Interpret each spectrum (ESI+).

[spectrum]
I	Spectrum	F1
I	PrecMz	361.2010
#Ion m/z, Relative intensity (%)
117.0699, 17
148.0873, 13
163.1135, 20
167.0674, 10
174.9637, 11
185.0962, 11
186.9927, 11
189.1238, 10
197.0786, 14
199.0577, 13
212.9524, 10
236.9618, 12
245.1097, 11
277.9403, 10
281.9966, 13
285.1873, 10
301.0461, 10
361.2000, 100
Composition C21H29O5+; not identified further. A better scan would help confirm this. Eluted at 3.8 min.

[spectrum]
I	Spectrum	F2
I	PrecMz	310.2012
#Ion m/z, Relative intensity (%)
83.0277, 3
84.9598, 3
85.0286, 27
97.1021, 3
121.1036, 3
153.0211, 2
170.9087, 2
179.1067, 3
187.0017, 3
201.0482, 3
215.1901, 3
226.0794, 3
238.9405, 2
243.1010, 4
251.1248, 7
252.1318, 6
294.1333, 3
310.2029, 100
Best ion formula, uncertain: C17H28NO4+. Eluted at 3.8 min.

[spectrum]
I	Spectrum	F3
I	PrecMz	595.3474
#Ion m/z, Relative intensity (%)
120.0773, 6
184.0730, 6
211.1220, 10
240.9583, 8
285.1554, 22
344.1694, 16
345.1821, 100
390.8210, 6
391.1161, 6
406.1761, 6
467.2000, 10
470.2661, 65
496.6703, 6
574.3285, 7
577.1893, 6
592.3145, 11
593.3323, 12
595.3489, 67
Best ion formula, uncertain: C33H47N4O6+. A better scan would help confirm this. Eluted at 3.8 min.

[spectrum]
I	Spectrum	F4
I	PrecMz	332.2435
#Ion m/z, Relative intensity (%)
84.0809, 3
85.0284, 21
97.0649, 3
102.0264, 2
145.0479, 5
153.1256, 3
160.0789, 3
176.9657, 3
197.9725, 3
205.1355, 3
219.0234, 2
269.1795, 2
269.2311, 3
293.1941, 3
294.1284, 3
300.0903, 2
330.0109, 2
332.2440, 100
A weak lead: CAR 10:0;O, C17H33NO5, [M+H]+. Eluted at 3.8 min.

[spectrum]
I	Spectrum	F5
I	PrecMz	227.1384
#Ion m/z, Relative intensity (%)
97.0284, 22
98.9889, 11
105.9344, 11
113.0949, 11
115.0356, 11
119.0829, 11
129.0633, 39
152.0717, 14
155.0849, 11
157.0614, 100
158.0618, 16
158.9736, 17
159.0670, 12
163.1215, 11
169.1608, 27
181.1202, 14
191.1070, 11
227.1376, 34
Composition C11H19N2O3+; not identified further. A better scan would help confirm this. Eluted at 3.9 min.

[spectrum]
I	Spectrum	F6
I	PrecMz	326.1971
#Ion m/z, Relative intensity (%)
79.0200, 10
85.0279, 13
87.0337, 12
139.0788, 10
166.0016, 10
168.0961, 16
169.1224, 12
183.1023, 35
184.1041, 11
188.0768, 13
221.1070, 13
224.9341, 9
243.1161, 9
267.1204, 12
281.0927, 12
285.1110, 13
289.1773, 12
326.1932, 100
By mass alone: 169.1224 C10H17O2+, 85.0279 C4H5O2+. No confident formula. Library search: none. Eluted at 3.9 min.

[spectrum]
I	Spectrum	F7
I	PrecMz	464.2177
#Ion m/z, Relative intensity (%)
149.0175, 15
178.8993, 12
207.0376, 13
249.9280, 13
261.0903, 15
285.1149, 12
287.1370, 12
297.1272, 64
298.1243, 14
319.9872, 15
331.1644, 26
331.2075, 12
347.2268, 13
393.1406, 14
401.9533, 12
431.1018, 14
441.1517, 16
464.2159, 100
Best ion formula, uncertain: C26H30N3O5+. A better scan would help confirm this. Eluted at 3.9 min.

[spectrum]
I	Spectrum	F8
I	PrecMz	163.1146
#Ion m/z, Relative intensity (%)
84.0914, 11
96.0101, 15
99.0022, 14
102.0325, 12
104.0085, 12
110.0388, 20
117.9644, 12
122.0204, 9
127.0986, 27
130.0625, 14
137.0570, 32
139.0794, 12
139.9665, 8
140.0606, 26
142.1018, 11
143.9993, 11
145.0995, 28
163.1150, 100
Best ion formula, uncertain: C8H19OS+. A better scan would help confirm this. Much of the strong signal is not assigned to this ion. Eluted at 4.0 min.

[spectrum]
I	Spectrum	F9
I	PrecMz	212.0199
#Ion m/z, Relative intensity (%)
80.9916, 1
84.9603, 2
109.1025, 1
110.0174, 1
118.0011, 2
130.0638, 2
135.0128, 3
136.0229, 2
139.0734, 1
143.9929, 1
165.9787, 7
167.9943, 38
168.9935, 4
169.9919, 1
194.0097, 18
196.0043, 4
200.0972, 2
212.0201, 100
Tentatively 2-(1,3-benzothiazol-2-ylsulfanyl)ethanol, OCCSc1nc2ccccc2s1 (C9H9NOS2, [M+H]+). A better scan would help confirm this. (p = 0.56). Eluted at 4.0 min.
Peak assignments: m/z 165.9787 C7H4NS2+ | m/z 167.9943 C7H6NS2+ | m/z 194.0097 C9H8NS2+ | m/z 212.0201 C9H10NOS2+ precursor
Ranked candidates for C9H9NOS2 [M+H]+: 2-(1,3-benzothiazol-2-ylsulfanyl)ethanol, OCCSc1nc2ccccc2s1 0.56 | something else 0.44

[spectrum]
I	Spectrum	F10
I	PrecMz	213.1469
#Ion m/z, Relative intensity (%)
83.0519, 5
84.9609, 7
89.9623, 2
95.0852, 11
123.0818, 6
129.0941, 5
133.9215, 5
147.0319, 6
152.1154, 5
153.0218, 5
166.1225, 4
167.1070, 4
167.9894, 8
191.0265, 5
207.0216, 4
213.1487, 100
By mass alone: 167.1070 C10H15O2+, 166.1225 C10H16NO+, 95.0852 C7H11+. No confident formula. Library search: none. Eluted at 4.0 min.

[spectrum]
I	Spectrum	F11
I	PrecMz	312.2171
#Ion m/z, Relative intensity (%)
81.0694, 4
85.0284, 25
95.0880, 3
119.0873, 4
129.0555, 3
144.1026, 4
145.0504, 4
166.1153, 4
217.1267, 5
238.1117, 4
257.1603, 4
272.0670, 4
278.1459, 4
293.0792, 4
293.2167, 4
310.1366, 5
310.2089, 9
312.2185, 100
Best ion formula, uncertain: C17H30NO4+. Eluted at 4.0 min.

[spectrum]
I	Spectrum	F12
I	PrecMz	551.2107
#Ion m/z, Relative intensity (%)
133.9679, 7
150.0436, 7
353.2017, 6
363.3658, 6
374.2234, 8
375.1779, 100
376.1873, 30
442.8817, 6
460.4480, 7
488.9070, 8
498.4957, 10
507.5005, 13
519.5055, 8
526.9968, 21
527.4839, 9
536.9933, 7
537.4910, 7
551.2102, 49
Best ion formula, uncertain: C25H36NaO12+. (p = 0.56). Eluted at 4.1 min.
Peak assignments: m/z 375.1779 C19H28NaO6+ | m/z 376.1873 C21H28O6+• | m/z 551.2102 C25H36NaO12+ precursor

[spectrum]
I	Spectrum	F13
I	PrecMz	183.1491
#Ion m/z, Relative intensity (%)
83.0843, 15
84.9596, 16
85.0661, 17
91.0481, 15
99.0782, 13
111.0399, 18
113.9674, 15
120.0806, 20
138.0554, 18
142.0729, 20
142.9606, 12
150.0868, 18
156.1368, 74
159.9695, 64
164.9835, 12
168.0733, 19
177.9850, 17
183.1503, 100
Composition C10H19N2O+; not identified further. A better scan would help confirm this. Much of the strong signal is not assigned to this ion. Eluted at 4.1 min.

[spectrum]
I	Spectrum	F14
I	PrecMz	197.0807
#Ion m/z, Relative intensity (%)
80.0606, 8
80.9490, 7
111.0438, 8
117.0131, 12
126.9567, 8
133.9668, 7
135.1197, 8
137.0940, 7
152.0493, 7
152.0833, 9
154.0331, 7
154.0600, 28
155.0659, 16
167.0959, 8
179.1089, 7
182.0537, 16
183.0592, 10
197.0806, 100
Best ion formula, uncertain: C10H13O4+. Eluted at 4.1 min.

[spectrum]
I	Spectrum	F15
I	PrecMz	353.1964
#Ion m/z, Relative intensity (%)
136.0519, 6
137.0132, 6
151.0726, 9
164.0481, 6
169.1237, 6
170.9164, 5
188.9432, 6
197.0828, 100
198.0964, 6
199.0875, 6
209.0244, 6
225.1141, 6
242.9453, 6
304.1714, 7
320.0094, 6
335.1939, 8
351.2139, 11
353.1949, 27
Best ion formula, uncertain: C19H29O6+. A better scan would help confirm this. Eluted at 4.1 min.

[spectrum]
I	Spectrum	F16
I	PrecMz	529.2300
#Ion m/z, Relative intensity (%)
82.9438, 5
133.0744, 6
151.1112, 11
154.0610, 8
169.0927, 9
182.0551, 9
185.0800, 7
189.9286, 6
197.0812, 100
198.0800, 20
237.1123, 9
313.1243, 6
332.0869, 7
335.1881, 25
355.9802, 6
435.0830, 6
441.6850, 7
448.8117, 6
By mass alone: 154.0610 C6H8N3O2+, 151.1112 C10H15O+. No confident formula. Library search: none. Eluted at 4.1 min.

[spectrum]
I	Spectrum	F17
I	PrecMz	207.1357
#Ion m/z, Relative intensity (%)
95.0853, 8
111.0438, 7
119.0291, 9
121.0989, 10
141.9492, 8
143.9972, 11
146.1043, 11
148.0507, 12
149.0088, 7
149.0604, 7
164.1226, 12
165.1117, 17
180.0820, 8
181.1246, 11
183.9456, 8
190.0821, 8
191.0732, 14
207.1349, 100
Best ion formula, uncertain: C11H20NaO2+. Another ion of the same compound would help confirm this. Eluted at 4.1 min.

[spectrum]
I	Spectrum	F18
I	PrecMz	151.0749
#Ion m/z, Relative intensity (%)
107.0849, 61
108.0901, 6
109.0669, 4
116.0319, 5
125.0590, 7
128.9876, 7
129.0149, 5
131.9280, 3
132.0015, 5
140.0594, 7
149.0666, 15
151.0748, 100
Likely formula C9H10O2 ([M+H]+, ion C9H11O2+). A better scan would help confirm this. (p = 0.88). Eluted at 4.1 min.
Peak assignments: m/z 107.0849 C8H11+ | m/z 125.0590 C7H9O2+ | m/z 151.0748 C9H11O2+ precursor
Ranked candidates for C9H10O2 [M+H]+: Hydrocinnamic acid, O=C(O)CCc1ccccc1 0.43 | 3-(cyclohexen-1-yl)prop-2-ynoic acid, O=C(O)C#CC1=CCCCC1 0.04 | something else 0.53

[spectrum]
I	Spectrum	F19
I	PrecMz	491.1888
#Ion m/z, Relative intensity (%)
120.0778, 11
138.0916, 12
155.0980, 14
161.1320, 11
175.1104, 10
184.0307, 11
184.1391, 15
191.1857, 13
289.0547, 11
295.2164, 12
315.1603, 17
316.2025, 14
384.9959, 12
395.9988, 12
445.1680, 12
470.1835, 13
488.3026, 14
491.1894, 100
Best ion formula, uncertain: C23H32NaO10+. A better scan would help confirm this. Eluted at 4.2 min.

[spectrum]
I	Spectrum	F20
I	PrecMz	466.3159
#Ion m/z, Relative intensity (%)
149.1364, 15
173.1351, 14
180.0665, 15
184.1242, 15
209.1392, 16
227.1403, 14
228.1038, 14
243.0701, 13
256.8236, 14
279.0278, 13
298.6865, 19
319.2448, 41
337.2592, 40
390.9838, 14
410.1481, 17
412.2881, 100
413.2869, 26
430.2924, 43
Best ion formula, uncertain: C26H44NO6+. Eluted at 4.2 min.

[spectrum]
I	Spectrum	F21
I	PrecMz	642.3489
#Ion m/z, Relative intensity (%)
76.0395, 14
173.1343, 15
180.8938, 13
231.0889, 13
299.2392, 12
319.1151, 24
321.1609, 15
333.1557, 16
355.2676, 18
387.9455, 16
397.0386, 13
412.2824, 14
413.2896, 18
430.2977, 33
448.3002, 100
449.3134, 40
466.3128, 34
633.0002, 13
Best ion formula, uncertain: C32H52NO12+. A better scan would help confirm this. Eluted at 4.2 min.

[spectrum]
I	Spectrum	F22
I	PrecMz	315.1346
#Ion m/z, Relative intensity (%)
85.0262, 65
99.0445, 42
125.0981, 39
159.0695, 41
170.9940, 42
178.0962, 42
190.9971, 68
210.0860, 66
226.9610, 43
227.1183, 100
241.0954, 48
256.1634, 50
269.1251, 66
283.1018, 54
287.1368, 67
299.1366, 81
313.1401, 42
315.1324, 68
Composition C17H19N2O4+; not identified further. A better scan would help confirm this. Eluted at 4.2 min.

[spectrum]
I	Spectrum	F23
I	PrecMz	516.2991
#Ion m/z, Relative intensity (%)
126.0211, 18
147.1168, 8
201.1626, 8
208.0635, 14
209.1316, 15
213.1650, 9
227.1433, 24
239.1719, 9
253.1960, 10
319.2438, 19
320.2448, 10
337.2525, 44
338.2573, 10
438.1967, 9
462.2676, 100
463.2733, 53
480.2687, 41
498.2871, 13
[M+H]+ of C26H45NO7S; a weak lead is Taurocholic acid, CC(CCC(=O)NCCS(=O)(=O)O)C1CCC2C3C(O)CC4CC(O)CCC4(C)C3CC(O)C12C or something close to it. (p = 0.65). Eluted at 4.3 min.
Peak assignments: m/z 126.0211 C2H8NO3S+ | m/z 147.1168 C11H15+ | m/z 208.0635 C7H14NO4S+ | m/z 209.1316 C16H17+ | m/z 227.1433 C16H19O+ | m/z 337.2525 C24H33O+ | m/z 462.2676 C26H40NO4S+ | m/z 463.2733 C23H43O7S+ | m/z 498.2871 C26H44NO6S+

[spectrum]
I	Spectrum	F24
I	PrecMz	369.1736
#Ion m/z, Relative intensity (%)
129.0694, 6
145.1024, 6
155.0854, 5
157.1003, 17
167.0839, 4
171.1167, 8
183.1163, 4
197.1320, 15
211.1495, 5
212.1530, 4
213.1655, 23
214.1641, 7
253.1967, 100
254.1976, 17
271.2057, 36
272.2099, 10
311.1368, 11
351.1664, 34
Composition C19H29O5S+; not identified further. A better scan would help confirm this. Eluted at 4.4 min.

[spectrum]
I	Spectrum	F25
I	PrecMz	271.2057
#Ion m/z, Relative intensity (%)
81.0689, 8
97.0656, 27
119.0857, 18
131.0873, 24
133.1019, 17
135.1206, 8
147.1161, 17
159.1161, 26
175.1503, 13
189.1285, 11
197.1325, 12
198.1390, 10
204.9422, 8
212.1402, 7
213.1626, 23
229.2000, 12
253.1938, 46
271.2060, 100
Composition C19H27O+; not identified further. A better scan would help confirm this. Eluted at 4.4 min.

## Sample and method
Organism: Homo sapiens
Mass spectrometer: maXis 4G
Preparation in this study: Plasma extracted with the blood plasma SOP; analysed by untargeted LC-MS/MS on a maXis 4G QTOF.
Material: blood plasma
Clinical group: liver cirrhosis
Title: Nobel twin study blood plasma
Keywords: blood, serum, twins, NAFLD, Cirrhosis
Repository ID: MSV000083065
